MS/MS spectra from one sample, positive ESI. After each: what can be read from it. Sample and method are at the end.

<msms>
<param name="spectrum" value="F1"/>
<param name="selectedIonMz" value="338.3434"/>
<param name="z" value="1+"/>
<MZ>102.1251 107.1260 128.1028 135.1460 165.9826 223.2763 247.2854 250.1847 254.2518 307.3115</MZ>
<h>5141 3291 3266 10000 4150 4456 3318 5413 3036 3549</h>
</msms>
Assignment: Tentative composition C22H44NO+. A better scan would help confirm this. Some main peaks are unassigned, so the spectrum may be mixed. Eluted at 10.7 min.

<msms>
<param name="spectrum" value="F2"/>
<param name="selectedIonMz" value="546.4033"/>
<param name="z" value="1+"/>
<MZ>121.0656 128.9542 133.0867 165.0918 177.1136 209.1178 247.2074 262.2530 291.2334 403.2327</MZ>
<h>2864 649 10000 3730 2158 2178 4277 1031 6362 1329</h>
<assignment>"C8H9O+" "" "" "C10H13O2+" "" "C12H17O3+" "C17H27O+" "" "C19H31O2+" ""</assignment>
</msms>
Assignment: Tentatively CCCCCCCCCc1ccc(OCCOCCOCCOCCOCCOCCOCCO)cc1 or a related isomer (C29H52O8, [M+NH4]+). Eluted at 10.8 min.
Candidates for C29H52O8 [M+NH4]+, with the chance of each: CCCCCCCCCc1ccc(OCCOCCOCCOCCOCCOCCOCCO)cc1 21% | CCCCCCC(C)(C)c1ccc(OCCOCCOCCOCCOCCOCCOCCO)cc1 17% | not listed 62%

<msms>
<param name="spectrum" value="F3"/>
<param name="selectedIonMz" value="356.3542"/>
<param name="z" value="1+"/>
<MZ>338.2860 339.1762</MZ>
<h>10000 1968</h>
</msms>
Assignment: Composition C22H46NO2+; not identified further. Some main peaks are unassigned, so the spectrum may be mixed. Eluted at 10.8 min.

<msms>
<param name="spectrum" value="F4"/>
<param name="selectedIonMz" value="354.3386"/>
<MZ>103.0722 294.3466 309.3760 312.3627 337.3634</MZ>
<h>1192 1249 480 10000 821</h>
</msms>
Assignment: Composition C22H44NO2+; not identified further. A better scan would help confirm this. Some main peaks are unassigned, so the spectrum may be mixed. Eluted at 10.9 min.

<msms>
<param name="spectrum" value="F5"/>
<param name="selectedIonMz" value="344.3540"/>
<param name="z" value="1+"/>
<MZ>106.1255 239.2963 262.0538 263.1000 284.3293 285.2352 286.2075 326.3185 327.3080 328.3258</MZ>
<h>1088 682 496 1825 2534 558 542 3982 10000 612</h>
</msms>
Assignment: Composition C21H46NO2+; not identified further. A better scan would help confirm this. Some main peaks are unassigned, so the spectrum may be mixed. Eluted at 11.0 min.

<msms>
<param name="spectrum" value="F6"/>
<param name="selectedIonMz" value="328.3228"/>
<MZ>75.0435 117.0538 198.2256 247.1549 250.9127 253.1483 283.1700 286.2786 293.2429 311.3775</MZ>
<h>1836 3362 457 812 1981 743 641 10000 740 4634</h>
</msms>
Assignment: Tentative composition C20H42NO2+. Some main peaks are unassigned, so the spectrum may be mixed. Eluted at 11.0 min.

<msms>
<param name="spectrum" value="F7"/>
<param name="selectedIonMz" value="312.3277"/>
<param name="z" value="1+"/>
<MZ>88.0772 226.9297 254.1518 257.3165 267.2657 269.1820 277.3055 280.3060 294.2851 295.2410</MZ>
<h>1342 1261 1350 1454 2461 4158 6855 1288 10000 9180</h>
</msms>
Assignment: Composition C20H42NO+; not identified further. A better scan would help confirm this. Some main peaks are unassigned, so the spectrum may be mixed. Eluted at 11.0 min.

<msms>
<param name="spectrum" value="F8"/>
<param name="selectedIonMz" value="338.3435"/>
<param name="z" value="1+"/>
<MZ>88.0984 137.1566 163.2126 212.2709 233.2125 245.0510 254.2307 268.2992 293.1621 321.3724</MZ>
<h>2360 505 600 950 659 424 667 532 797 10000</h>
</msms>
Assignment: Tentative composition C22H44NO+. This ion alone may not settle the call. Some main peaks are unassigned, so the spectrum may be mixed. Eluted at 11.0 min.

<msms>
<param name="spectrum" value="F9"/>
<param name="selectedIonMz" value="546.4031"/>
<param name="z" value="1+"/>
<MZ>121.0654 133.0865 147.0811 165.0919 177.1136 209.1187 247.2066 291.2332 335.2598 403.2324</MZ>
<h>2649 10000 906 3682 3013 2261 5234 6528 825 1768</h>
<assignment>"C8H9O+" "" "C10H11O+" "C10H13O2+" "" "C12H17O3+" "C17H27O+" "C19H31O2+" "" ""</assignment>
</msms>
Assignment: Tentatively CCCCCCCCCc1ccc(OCCOCCOCCOCCOCCOCCOCCO)cc1 or a related isomer (C29H52O8, [M+NH4]+). Eluted at 11.0 min.
Candidates for C29H52O8 [M+NH4]+, with the chance of each: CCCCCCCCCc1ccc(OCCOCCOCCOCCOCCOCCOCCO)cc1 21% | CCCCCCC(C)(C)c1ccc(OCCOCCOCCOCCOCCOCCOCCO)cc1 17% | not listed 62%

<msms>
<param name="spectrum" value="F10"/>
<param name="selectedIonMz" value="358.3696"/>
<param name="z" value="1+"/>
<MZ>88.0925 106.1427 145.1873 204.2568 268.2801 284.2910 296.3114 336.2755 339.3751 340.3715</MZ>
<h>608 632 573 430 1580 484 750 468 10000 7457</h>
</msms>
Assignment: Tentative composition C22H48NO2+. A better scan would help confirm this. Eluted at 11.1 min.

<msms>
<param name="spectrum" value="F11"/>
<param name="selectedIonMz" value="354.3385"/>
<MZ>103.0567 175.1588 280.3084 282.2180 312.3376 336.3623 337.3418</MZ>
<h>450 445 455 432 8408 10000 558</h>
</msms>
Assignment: Tentative composition C22H44NO2+. Some main peaks are unassigned, so the spectrum may be mixed. Eluted at 11.1 min.

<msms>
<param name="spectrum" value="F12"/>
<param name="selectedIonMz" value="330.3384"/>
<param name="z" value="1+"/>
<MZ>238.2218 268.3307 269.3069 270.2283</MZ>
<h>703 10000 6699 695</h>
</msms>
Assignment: Composition C20H44NO2+; not identified further. A better scan would help confirm this. Some main peaks are unassigned, so the spectrum may be mixed. Eluted at 11.1 min.

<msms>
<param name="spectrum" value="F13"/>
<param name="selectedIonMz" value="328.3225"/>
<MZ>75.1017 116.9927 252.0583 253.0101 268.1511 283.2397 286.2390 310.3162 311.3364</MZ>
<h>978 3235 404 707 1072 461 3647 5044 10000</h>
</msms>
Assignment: Tentative composition C20H42NO2+. Some main peaks are unassigned, so the spectrum may be mixed. Eluted at 11.2 min.

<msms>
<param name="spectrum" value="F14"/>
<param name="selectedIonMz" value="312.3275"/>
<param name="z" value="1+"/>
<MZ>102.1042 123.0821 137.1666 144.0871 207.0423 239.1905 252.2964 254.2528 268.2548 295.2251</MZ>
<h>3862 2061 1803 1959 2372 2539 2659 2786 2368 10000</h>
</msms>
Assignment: Tentative composition C20H42NO+. Some main peaks are unassigned, so the spectrum may be mixed. Eluted at 11.2 min.

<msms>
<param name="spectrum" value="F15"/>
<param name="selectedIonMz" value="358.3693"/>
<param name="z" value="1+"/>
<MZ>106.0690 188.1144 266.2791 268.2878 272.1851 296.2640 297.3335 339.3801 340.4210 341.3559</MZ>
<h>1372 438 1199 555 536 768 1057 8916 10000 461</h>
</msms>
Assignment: Tentative composition C22H48NO2+. Some main peaks are unassigned, so the spectrum may be mixed. Eluted at 11.2 min.

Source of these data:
Species: Homo sapiens
Acquired on: LTQ Orbitrap Velos
Strain: HEK293T
Time: 48 h
Material: cells
Treatment: viral protein NSP11 plasmid
Project: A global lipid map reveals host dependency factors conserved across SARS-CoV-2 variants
